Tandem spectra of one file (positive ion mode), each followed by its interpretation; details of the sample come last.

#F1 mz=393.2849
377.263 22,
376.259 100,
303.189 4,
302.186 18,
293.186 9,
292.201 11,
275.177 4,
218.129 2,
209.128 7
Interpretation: Precursor loses NH3 to 376.259. Tentatively CC(C)(C)C(=O)Nc1cc(NC(=O)C(C)(C)C)cc(NC(=O)C(C)(C)C)c1 (C21H33N3O3, [M+NH4]+). Likely class: Benzene and substituted derivatives. Estimated probability 0.67. Elutes at 569 s.
Possible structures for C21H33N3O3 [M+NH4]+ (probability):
  0.67 CC(C)(C)C(=O)Nc1cc(NC(=O)C(C)(C)C)cc(NC(=O)C(C)(C)C)c1
  0.05 N-[3,5-bis(2-methylbutanoylamino)phenyl]-2-methylbutanamide, CCC(C)C(=O)Nc1cc(NC(=O)C(C)CC)cc(NC(=O)C(C)CC)c1
  0.28 none of these

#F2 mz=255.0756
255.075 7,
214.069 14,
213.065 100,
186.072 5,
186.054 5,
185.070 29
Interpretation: Precursor loses C2H2O to 213.065. Tentatively N-Acetylquestiomycin A, CC(=O)Nc1cc2nc3ccccc3oc-2cc1=O (C14H10N2O3, [M+H]+). Estimated probability 0.51. Elutes at 436 s.
Possible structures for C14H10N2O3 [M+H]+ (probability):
  0.51 N-Acetylquestiomycin A, CC(=O)Nc1cc2nc3ccccc3oc-2cc1=O
  0.49 none of these

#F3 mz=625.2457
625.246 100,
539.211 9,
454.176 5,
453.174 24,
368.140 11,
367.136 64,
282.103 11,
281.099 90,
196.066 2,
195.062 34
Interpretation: Tentatively CC1CC(=O)OC(C)CC(=O)OC(C)CC(=O)OC(C)CC(=O)OC(C)CC(=O)OC(C)CC(=O)OC(C)CC(=O)O1 (C28H42O14, [M+Na]+). Likely class: Carboxylic acids and derivatives. Estimated probability 0.59. Elutes at 663 s.
Possible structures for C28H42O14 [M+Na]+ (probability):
  0.59 CC1CC(=O)OC(C)CC(=O)OC(C)CC(=O)OC(C)CC(=O)OC(C)CC(=O)OC(C)CC(=O)OC(C)CC(=O)O1
  0.06 CCC1OC(=O)C(CC)OC(=O)C(CC)OC(=O)C(CC)OC(=O)C(CC)OC(=O)C(CC)OC(=O)C(CC)OC1=O
  0.35 none of these

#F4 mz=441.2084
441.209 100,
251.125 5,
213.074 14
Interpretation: Likely formula C20H34O9 ([M+Na]+, ion C20H34NaO9+). Estimated probability 0.97. Elutes at 567 s.

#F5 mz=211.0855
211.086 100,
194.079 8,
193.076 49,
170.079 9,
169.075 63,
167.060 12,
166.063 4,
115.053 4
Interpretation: Precursor loses H2O to 193.076, C2H2O to 169.075. [M+H]+ of C13H10N2O, probably 1-acetyl beta carboline, CC(=O)c1nccc2c1[nH]c1ccccc12. Estimated probability 0.73. Elutes at 458 s.
Possible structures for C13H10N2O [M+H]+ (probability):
  0.73 1-acetyl beta carboline, CC(=O)c1nccc2c1[nH]c1ccccc12
  0.05 1-(3H-benzo[e]benzimidazol-2-yl)ethanone, CC(=O)c1nc2c(ccc3ccccc32)[nH]1
  0.22 none of these

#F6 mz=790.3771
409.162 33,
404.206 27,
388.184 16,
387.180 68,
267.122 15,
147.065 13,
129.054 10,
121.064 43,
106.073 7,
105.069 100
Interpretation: Likely formula C22H26O6 ([2M+NH4]+, ion C44H56NO12+). This ion alone may not settle the call. Estimated probability 0.89. Elutes at 547 s.

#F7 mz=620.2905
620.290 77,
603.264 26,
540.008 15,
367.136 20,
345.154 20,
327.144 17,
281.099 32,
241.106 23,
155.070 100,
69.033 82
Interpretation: Precursor loses NH3 to 603.264. Tentatively CC1CC(=O)OC(C)CC(=O)OC(C)CC(=O)OC(C)CC(=O)OC(C)CC(=O)OC(C)CC(=O)OC(C)CC(=O)O1 (C28H42O14, [M+NH4]+). Estimated probability 0.64. Elutes at 663 s.
Possible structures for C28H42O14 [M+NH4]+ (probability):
  0.64 CC1CC(=O)OC(C)CC(=O)OC(C)CC(=O)OC(C)CC(=O)OC(C)CC(=O)OC(C)CC(=O)OC(C)CC(=O)O1
  0.36 none of these

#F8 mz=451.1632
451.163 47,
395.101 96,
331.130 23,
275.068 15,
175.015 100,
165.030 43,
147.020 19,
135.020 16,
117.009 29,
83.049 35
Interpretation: Precursor loses C4H8 to 395.101. Best ion formula, uncertain: C19H33O8P2+. Estimated probability 0.61. Elutes at 496 s.

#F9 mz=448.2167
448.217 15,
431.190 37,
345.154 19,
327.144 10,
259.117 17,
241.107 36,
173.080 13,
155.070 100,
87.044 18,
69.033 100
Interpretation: Precursor loses NH3 to 431.190. Tentatively CC1CC(=O)OC(C)CC(=O)OC(C)CC(=O)OC(C)CC(=O)OC(C)CC(=O)O1 (C20H30O10, [M+NH4]+). Likely class: Carboxylic acids and derivatives. Estimated probability 0.52. Elutes at 593 s.
Possible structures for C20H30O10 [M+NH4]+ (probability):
  0.52 CC1CC(=O)OC(C)CC(=O)OC(C)CC(=O)OC(C)CC(=O)OC(C)CC(=O)O1
  0.48 none of these

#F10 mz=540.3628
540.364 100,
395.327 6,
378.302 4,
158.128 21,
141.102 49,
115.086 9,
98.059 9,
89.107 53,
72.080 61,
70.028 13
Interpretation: Low-mass fragments fit 115.086 C5H11N2O+, 89.107 C4H13N2+, 72.080 C4H10N+, 70.028 C3H4NO+. Ranked ion formulas (unconfirmed): C28H50N3O7+ (92% of fragment height). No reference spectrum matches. Elutes at 542 s.

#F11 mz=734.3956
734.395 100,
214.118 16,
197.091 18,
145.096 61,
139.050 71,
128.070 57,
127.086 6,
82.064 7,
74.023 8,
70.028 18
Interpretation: Low-mass fragments fit 145.096 C6H13N2O2+, 74.023 C2H4NO2+, 70.028 C3H4NO+. Formula: undetermined. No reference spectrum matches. Elutes at 583 s.

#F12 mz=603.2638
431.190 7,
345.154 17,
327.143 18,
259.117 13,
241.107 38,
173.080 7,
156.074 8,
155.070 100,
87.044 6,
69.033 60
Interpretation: Likely formula C28H42O14 ([M+H]+, ion C28H43O14+). Estimated probability 0.82. Elutes at 663 s.
Possible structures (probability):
  0.49 CC1CC(=O)OC(C)CC(=O)OC(C)CC(=O)OC(C)CC(=O)OC(C)CC(=O)OC(C)CC(=O)OC(C)CC(=O)O1 as [M+H]+
  0.12 CC(O)CC(=O)OC(C)CC(=O)OC(C)CC(=O)OC(C)CC(=O)OC(C)CC(=O)OC(C)CC(=O)OC(C)CC(=O)O as [M+H-H2O]+
  0.39 none of these

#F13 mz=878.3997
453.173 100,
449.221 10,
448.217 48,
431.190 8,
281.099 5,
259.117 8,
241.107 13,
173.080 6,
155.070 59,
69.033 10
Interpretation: Likely formula C20H30O10 ([2M+NH4]+, ion C40H64NO20+). This ion alone may not settle the call. Estimated probability 0.88. Elutes at 593 s.

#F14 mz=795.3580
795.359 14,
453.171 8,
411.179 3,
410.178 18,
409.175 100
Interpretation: Best ion formula, uncertain: C42H52N4NaO10+. Estimated probability 0.65. Elutes at 600 s.

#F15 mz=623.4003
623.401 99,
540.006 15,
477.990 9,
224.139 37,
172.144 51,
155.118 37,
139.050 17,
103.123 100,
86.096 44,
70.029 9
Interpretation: Low-mass fragments fit 103.123 C5H15N2+, 86.096 C5H12N+, 70.029 C3H4NO+. Formula: undetermined. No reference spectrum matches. Elutes at 591 s.

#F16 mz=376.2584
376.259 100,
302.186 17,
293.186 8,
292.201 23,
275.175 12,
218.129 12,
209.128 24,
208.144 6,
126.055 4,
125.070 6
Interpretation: [M+H]+ of C21H33N3O3, probably CC(C)(C)C(=O)Nc1cc(NC(=O)C(C)(C)C)cc(NC(=O)C(C)(C)C)c1. Estimated probability 0.71. Elutes at 567 s.
Possible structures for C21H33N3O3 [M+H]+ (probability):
  0.71 CC(C)(C)C(=O)Nc1cc(NC(=O)C(C)(C)C)cc(NC(=O)C(C)(C)C)c1
  0.29 none of these

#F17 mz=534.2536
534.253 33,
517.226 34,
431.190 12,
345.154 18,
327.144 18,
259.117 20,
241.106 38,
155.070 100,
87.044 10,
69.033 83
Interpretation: Precursor loses NH3 to 517.226. Tentatively CC1CC(=O)OC(C)CC(=O)OC(C)CC(=O)OC(C)CC(=O)OC(C)CC(=O)OC(C)CC(=O)O1 (C24H36O12, [M+NH4]+). Estimated probability 0.53. Elutes at 620 s.
Possible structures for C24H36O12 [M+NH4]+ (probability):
  0.53 CC1CC(=O)OC(C)CC(=O)OC(C)CC(=O)OC(C)CC(=O)OC(C)CC(=O)OC(C)CC(=O)O1
  0.47 none of these

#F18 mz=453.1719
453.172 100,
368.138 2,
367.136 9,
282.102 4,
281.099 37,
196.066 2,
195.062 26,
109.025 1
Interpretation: Tentatively CC1CC(=O)OC(C)CC(=O)OC(C)CC(=O)OC(C)CC(=O)OC(C)CC(=O)O1 (C20H30O10, [M+Na]+). Likely class: Carboxylic acids and derivatives. Estimated probability 0.51. Elutes at 589 s.
Possible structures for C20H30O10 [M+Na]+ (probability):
  0.51 CC1CC(=O)OC(C)CC(=O)OC(C)CC(=O)OC(C)CC(=O)OC(C)CC(=O)O1
  0.04 CCC1OC(=O)C(CC)OC(=O)C(CC)OC(=O)C(CC)OC(=O)C(CC)OC1=O
  0.45 none of these

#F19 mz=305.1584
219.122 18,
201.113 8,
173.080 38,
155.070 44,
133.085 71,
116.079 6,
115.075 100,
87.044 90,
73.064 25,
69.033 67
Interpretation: Tentatively CCOC(=O)CC(C)OC(=O)CC(C)OC(=O)CC(C)O (C14H24O7, [M+H]+). Estimated probability 0.64. Elutes at 423 s.
Possible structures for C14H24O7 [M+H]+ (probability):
  0.64 CCOC(=O)CC(C)OC(=O)CC(C)OC(=O)CC(C)O
  0.36 none of these

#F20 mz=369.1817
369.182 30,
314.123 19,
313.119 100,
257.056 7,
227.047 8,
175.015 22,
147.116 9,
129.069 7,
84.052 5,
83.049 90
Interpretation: Precursor loses C4H8 to 313.119. Best ion formula, uncertain: C19H30O5P+. Estimated probability 0.67. Elutes at 667 s.
Possible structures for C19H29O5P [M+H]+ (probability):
  0.14 CC(C)(C)c1ccc(OP2(=O)OCC3(COC3)CO2)c(C(C)(C)C)c1 (in silico)
  0.86 none of these

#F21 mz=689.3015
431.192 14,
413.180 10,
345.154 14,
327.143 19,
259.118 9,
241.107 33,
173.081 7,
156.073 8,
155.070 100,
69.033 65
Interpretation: Tentatively CC1CC(=O)OC(C)CC(=O)OC(C)CC(=O)OC(C)CC(=O)OC(C)CC(=O)OC(C)CC(=O)OC(C)CC(=O)OC(C)CC(=O)O1 (C32H48O16, [M+H]+). Estimated probability 0.64. Elutes at 712 s.
Possible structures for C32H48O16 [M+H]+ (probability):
  0.64 CC1CC(=O)OC(C)CC(=O)OC(C)CC(=O)OC(C)CC(=O)OC(C)CC(=O)OC(C)CC(=O)OC(C)CC(=O)OC(C)CC(=O)O1
  0.36 none of these

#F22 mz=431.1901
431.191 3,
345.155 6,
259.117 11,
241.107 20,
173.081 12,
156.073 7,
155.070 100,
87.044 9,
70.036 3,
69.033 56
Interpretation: Tentatively CC1CC(=O)OC(C)CC(=O)OC(C)CC(=O)OC(C)CC(=O)OC(C)CC(=O)O1 (C20H30O10, [M+H]+). Likely class: Carboxylic acids and derivatives. Estimated probability 0.56. Elutes at 589 s.
Possible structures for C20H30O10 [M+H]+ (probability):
  0.56 CC1CC(=O)OC(C)CC(=O)OC(C)CC(=O)OC(C)CC(=O)OC(C)CC(=O)O1
  0.44 none of these

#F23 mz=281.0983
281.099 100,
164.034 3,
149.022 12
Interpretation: Best ion formula, uncertain: C12H18NaO6+. A better scan would help confirm this. Estimated probability 0.71. Elutes at 396 s.
Possible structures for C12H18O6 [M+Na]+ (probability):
  0.10 CC(=O)C1(C)CC2(O)OC(C)(C(C)=O)OC2(C)O1
  0.05 4,8,12-trimethyl-1,5,9-trioxacyclododecane-2,6,10-trione, CC1CC(=O)OC(C)CC(=O)OC(C)CC(=O)O1
  0.85 none of these

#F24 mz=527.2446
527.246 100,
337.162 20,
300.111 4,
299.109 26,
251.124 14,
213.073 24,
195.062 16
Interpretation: Likely formula C24H40O11 ([M+Na]+, ion C24H40NaO11+). Estimated probability 0.81. Elutes at 611 s.

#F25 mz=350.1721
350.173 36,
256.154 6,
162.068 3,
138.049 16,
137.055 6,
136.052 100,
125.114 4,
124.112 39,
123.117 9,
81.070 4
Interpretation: Low-mass fragments fit 124.112 C8H14N+, 123.117 C9H15+. Formula: undetermined. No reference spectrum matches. Elutes at 685 s.

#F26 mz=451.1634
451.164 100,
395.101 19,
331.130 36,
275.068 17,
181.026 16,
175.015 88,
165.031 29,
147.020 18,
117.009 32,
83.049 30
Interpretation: Precursor loses C4H8 to 395.101. Best ion formula, uncertain: C19H33O8P2+. Estimated probability 0.61. Elutes at 519 s.

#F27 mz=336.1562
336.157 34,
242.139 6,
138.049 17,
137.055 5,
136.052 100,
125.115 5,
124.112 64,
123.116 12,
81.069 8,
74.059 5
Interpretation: Best ion formula, uncertain: C15H27ClNO5+. Estimated probability 0.50. Elutes at 568 s.
Possible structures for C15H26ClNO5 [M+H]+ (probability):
  0.15 CC1(C)CC(OC(=O)CCC(=O)O)CC(C)(C)N1OCCCl (in silico)
  0.85 none of these

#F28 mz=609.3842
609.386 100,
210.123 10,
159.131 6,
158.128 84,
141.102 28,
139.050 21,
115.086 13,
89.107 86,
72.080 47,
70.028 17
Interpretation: Low-mass fragments fit 115.086 C5H11N2O+, 89.107 C4H13N2+, 72.080 C4H10N+, 70.028 C3H4NO+. Formula: undetermined. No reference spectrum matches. Elutes at 581 s.

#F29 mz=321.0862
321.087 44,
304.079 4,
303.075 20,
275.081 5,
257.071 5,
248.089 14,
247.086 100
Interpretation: Precursor loses H2O to 303.075, C2H2O3 to 247.086. Likely formula C18H12N2O4 ([M+H]+, ion C18H13N2O4+). Estimated probability 0.73. Elutes at 454 s.

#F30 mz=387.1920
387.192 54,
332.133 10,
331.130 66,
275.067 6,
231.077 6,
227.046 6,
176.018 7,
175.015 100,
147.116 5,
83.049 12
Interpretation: Precursor loses C4H8 to 331.130. Best ion formula, uncertain: C21H27N2O5+. Elutes at 598 s.

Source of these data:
Sample origin: Burkholderia cenocepacia
MS platform: impact II
Genotype: wild type
Method: positive mode, impact II
Medium: M9 minimal medium
Extract: ethyl acetate
Strain: J2315
Dataset: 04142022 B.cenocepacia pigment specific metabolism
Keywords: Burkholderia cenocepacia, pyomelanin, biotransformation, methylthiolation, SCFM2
